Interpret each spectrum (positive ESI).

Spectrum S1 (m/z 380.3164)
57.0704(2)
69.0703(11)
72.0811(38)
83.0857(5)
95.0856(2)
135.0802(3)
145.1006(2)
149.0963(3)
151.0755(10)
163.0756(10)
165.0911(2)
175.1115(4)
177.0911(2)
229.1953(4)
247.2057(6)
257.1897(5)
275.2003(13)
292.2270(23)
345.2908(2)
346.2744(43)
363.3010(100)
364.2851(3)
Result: Tentative composition C23H42NO3+. Estimated probability 0.50. RT 4.2 min.
Assigned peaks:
69.0703: C5H9+
72.0811: C4H10N+
83.0857: C6H11+
151.0755: C9H11O2+
163.0756: C10H11O2+
175.1115: C12H15O+
247.2057: C17H27O+
292.2270: C18H30NO2+
346.2744: C22H36NO2+

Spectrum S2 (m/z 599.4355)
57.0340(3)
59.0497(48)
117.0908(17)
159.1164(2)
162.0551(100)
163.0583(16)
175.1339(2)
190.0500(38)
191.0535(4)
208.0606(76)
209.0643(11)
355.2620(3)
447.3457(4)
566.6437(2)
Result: Tentative composition C30H63O11+. Much of the strong signal is not assigned to this ion. RT 4.6 min.

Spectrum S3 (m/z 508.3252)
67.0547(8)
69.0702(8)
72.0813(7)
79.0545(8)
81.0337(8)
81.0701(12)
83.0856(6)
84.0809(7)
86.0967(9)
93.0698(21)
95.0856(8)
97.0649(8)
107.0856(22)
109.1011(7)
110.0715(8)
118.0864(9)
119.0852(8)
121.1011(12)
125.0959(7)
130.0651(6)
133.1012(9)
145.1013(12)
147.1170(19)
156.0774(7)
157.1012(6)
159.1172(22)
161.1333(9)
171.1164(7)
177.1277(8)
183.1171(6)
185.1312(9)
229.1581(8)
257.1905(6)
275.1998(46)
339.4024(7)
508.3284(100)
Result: Fragments with one fitting formula: 171.1164 C13H15+, 161.1333 C12H17+, 159.1172 C12H15+, 157.1012 C12H13+, 147.1170 C11H15+, 145.1013 C11H13+, 133.1012 C10H13+, 130.0651 C9H8N+, 121.1011 C9H13+, 119.0852 C9H11+, 118.0864 C5H12NO2+, 109.1011 C8H13+, 107.0856 C8H11+, 97.0649 C6H9O+, 95.0856 C7H11+, 93.0698 C7H9+, 86.0967 C5H12N+, 84.0809 C5H10N+, 83.0856 C6H11+, 81.0701 C6H9+, 81.0337 C5H5O+, 79.0545 C6H7+, 72.0813 C4H10N+, 69.0702 C5H9+, 67.0547 C5H7+. Ranked ion formulas (unconfirmed): C28H46NO7+ (score 0.19, explains 92%). RT 3.3 min.

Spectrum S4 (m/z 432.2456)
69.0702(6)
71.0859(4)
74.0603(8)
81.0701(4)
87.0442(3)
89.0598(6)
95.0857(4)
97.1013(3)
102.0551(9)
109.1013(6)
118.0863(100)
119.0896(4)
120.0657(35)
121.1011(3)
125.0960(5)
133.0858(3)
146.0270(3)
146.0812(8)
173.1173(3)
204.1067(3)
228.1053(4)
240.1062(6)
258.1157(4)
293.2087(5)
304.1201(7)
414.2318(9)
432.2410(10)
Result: Fragments with one fitting formula: 146.0812 C6H12NO3+, 120.0657 C4H10NO3+, 118.0863 C5H12NO2+, 109.1013 C8H13+, 102.0551 C4H8NO2+, 89.0598 C4H9O2+, 74.0603 C3H8NO+, 69.0702 C5H9+. RT 3.4 min.

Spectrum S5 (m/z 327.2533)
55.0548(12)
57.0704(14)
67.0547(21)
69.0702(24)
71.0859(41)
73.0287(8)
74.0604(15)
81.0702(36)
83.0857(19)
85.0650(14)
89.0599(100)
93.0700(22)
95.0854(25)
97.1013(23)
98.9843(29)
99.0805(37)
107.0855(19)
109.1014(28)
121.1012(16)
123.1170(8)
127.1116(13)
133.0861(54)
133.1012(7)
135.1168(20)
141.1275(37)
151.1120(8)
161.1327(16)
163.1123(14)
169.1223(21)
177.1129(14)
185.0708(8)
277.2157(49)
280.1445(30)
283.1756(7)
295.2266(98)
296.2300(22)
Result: Likely formula C19H34O4 ([M+H]+, ion C19H35O4+). Estimated probability 0.84. RT 4.9 min.
Assigned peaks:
55.0548: C4H7+
57.0704: C4H9+
67.0547: C5H7+
69.0702: C5H9+
71.0859: C5H11+
73.0287: C3H5O2+
81.0702: C6H9+
83.0857: C6H11+
85.0650: C5H9O+
93.0700: C7H9+
95.0854: C7H11+
97.1013: C7H13+
99.0805: C6H11O+
107.0855: C8H11+
109.1014: C8H13+
121.1012: C9H13+
123.1170: C9H15+
127.1116: C8H15O+
133.1012: C10H13+
135.1168: C10H15+
141.1275: C9H17O+
151.1120: C10H15O+
161.1327: C12H17+
163.1123: C11H15O+
169.1223: C10H17O2+
277.2157: C18H29O2+
295.2266: C18H31O3+

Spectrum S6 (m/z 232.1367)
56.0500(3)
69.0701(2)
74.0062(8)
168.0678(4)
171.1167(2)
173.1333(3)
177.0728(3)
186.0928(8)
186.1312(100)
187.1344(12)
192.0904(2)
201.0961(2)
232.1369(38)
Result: Likely formula C11H21NO2S ([M+H]+, ion C11H22NO2S+). Class: Carboxylic acids and derivatives. This scan alone may not settle the call. Estimated probability 0.71. RT 3.1 min.
Assigned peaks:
74.0062: C2H4NS+
186.1312: C10H20NS+
232.1369: precursor
Chance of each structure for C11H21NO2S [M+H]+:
CCCCCC=CCNC(CS)C(=O)O: 35%
CCC=CCCCNC(CCS)C(=O)O: 15%
not listed: 50%

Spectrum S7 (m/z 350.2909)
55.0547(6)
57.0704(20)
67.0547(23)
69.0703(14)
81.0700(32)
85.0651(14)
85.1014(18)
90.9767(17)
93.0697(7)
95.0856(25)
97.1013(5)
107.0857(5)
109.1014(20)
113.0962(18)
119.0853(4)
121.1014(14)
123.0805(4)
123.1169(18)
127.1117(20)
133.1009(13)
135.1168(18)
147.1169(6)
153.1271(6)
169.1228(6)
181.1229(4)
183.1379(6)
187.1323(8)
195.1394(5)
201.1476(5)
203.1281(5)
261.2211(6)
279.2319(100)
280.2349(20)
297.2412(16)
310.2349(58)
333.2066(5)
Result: Likely formula C18H36O5 ([M+NH4]+, ion C18H40NO5+). Class: Fatty Acyls. Estimated probability 0.78. RT 4.4 min.
Assigned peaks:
55.0547: C4H7+
57.0704: C4H9+
67.0547: C5H7+
69.0703: C5H9+
81.0700: C6H9+
85.0651: C5H9O+
85.1014: C6H13+
93.0697: C7H9+
95.0856: C7H11+
97.1013: C7H13+
107.0857: C8H11+
109.1014: C8H13+
113.0962: C7H13O+
119.0853: C9H11+
121.1014: C9H13+
123.0805: C8H11O+
123.1169: C9H15+
127.1117: C8H15O+
133.1009: C10H13+
135.1168: C10H15+
147.1169: C11H15+
153.1271: C10H17O+
169.1228: C10H17O2+
181.1229: C11H17O2+
183.1379: C11H19O2+
187.1323: C10H19O3+
261.2211: C18H29O+
279.2319: C18H31O2+
297.2412: C18H33O3+

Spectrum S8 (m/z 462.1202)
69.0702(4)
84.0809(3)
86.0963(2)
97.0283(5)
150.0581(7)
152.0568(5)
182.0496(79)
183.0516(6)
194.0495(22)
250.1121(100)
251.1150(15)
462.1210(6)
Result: [M+H]+ of C16H24N5O7PS, probably 2-methylthio-N(6)-dimethylallyladenine 5'-monophosphate, CSc1nc(NCC=C(C)C)c2ncn(C3OC(COP(=O)(O)O)C(O)C3O)c2n1. Estimated probability 0.74. RT 3.2 min.
Assigned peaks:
69.0702: C5H9+ (piece *CC=C(C)C)
97.0283: C5H5O2+
150.0581: C5H12NO2S+
152.0568: C5H6N5O+
182.0496: C6H8N5S+
194.0495: C7H8N5S+
462.1210: precursor
Chance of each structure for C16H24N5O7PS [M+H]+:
2-methylthio-N(6)-dimethylallyladenine 5'-monophosphate, CSc1nc(NCC=C(C)C)c2ncn(C3OC(COP(=O)(O)O)C(O)C3O)c2n1: 74%
not listed: 26%

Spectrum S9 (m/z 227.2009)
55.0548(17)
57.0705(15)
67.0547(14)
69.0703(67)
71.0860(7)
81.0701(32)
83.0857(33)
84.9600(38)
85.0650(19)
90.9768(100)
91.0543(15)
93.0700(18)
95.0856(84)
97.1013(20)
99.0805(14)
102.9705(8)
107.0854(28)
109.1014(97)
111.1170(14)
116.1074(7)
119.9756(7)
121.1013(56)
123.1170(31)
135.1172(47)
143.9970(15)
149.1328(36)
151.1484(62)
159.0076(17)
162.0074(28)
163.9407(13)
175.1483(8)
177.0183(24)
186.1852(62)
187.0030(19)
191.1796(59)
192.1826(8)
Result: Likely formula C14H26O2 ([M+H]+, ion C14H27O2+). Estimated probability 0.96. RT 4.9 min.
Assigned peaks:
55.0548: C4H7+
57.0705: C4H9+
67.0547: C5H7+
69.0703: C5H9+
71.0860: C5H11+
81.0701: C6H9+
83.0857: C6H11+
85.0650: C5H9O+
91.0543: C7H7+
93.0700: C7H9+
95.0856: C7H11+
97.1013: C7H13+
99.0805: C6H11O+
107.0854: C8H11+
109.1014: C8H13+
111.1170: C8H15+
121.1013: C9H13+
123.1170: C9H15+
149.1328: C11H17+
151.1484: C11H19+
175.1483: C13H19+
191.1796: C14H23+

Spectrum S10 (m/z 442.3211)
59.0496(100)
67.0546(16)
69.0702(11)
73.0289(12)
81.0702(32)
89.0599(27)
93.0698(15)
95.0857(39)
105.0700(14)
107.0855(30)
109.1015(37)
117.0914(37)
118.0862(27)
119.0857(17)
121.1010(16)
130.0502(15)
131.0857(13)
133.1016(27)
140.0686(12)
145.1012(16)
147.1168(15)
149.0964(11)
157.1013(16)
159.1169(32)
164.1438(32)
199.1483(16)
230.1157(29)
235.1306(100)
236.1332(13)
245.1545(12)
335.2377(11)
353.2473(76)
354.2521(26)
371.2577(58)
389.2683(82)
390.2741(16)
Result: Fragments with one fitting formula: 164.1438 C11H18N+, 159.1169 C12H15+, 157.1013 C12H13+, 149.0964 C10H13O+, 147.1168 C11H15+, 145.1012 C11H13+, 133.1016 C10H13+, 131.0857 C10H11+, 130.0502 C5H8NO3+, 121.1010 C9H13+, 119.0857 C9H11+, 118.0862 C5H12NO2+, 117.0914 C6H13O2+, 109.1015 C8H13+, 107.0855 C8H11+, 105.0700 C8H9+, 95.0857 C7H11+, 93.0698 C7H9+, 89.0599 C4H9O2+, 81.0702 C6H9+, 73.0289 C3H5O2+, 69.0702 C5H9+, 67.0546 C5H7+, 59.0496 C3H7O+. RT 3.8 min.

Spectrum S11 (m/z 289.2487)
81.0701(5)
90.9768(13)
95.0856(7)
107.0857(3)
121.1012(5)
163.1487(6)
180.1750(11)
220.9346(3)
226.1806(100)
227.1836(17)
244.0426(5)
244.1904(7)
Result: Tentative composition C15H33N2O3+. Estimated probability 0.61. RT 3.7 min.
Assigned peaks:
81.0701: C6H9+
95.0856: C7H11+
121.1012: C9H13+
163.1487: C12H19+
180.1750: C12H22N+
226.1806: C13H24NO2+
244.1904: C13H26NO3+

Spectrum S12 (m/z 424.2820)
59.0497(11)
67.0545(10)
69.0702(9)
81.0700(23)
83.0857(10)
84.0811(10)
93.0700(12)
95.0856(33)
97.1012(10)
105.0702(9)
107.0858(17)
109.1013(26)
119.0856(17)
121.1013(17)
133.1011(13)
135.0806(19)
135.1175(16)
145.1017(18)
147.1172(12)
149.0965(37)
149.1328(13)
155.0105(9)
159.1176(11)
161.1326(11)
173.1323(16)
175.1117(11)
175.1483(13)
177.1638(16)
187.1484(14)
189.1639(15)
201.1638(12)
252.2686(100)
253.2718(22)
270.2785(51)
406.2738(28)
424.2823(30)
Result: Ranked ion formulas (unconfirmed): C20H43NO6P+ (score 0.84, explains 95%); C22H38N3O5+ (score 0.10, explains 90%). If right, neutral C20H42NO6P, [M+H]+. Under C20H43NO6P+: fragments: 406.2738 C20H41NO5P+, 270.2785 C17H36NO+, 252.2686 C17H34N+, 201.1638 C15H21+, 189.1639 C14H21+, 187.1484 C14H19+, 177.1638 C13H21+, 175.1483 C13H19+, 175.1117 C12H15O+, 173.1323 C13H17+, 161.1326 C12H17+, 159.1176 C12H15+, 155.0105 C3H8O5P+, 149.1328 C11H17+, 149.0965 C10H13O+, 147.1172 C11H15+, 145.1017 C11H13+, 135.1175 C10H15+, 135.0806 C9H11O+, 133.1011 C10H13+, 121.1013 C9H13+, 119.0856 C9H11+, 109.1013 C8H13+, 107.0858 C8H11+, 105.0702 C8H9+, 97.1012 C7H13+, 95.0856 C7H11+, 93.0700 C7H9+, 84.0811 C5H10N+, 83.0857 C6H11+, 81.0700 C6H9+, 69.0702 C5H9+, 67.0545 C5H7+, 59.0497 C3H7O+. RT 5.1 min.

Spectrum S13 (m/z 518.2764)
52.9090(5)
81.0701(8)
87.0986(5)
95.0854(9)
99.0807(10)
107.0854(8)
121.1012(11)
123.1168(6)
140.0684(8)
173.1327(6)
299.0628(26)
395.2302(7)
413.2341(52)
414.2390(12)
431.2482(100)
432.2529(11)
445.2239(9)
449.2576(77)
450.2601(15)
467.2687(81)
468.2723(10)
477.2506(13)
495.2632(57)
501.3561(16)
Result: Fragments with one fitting formula: 173.1327 C13H17+, 123.1168 C9H15+, 121.1012 C9H13+, 107.0854 C8H11+, 99.0807 C6H11O+, 95.0854 C7H11+, 81.0701 C6H9+. RT 4.6 min.

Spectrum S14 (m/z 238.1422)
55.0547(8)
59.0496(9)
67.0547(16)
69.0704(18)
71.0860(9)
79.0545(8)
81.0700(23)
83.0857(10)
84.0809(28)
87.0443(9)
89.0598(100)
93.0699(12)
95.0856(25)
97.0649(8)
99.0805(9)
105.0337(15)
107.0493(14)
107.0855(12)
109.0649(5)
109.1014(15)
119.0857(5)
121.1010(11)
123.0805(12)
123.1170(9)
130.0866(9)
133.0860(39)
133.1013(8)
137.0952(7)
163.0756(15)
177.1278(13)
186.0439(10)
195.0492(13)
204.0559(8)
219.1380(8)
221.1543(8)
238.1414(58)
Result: Fragments with one fitting formula: 133.1013 C10H13+, 133.0860 C6H13O3+, 130.0866 C6H12NO2+, 123.1170 C9H15+, 123.0805 C8H11O+, 121.1010 C9H13+, 109.1014 C8H13+, 107.0855 C8H11+, 107.0493 C7H7O+, 97.0649 C6H9O+, 95.0856 C7H11+, 93.0699 C7H9+, 89.0598 C4H9O2+, 87.0443 C4H7O2+, 84.0809 C5H10N+, 83.0857 C6H11+, 81.0700 C6H9+, 79.0545 C6H7+, 71.0860 C5H11+, 69.0704 C5H9+, 67.0547 C5H7+, 59.0496 C3H7O+, 55.0547 C4H7+. RT 3.0 min.

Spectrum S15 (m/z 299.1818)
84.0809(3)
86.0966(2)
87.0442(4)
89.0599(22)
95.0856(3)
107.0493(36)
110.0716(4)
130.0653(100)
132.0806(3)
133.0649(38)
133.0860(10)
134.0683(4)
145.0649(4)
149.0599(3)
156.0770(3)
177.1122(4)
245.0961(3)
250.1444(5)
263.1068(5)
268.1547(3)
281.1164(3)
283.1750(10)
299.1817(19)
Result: Fragments with one fitting formula: 89.0599 C4H9O2+. RT 3.0 min.

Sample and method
Organism or sample type: Mus musculus
Mass spectrometer: Q Exactive
Preparation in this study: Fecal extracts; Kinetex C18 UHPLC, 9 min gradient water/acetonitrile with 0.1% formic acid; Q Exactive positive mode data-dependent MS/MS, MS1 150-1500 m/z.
This injection: method: C18 UHPLC, Q Exactive, positive mode; material: feces; strain: C57BL/6N
Project: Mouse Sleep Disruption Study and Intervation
Tags: Sleep Disruption
Repository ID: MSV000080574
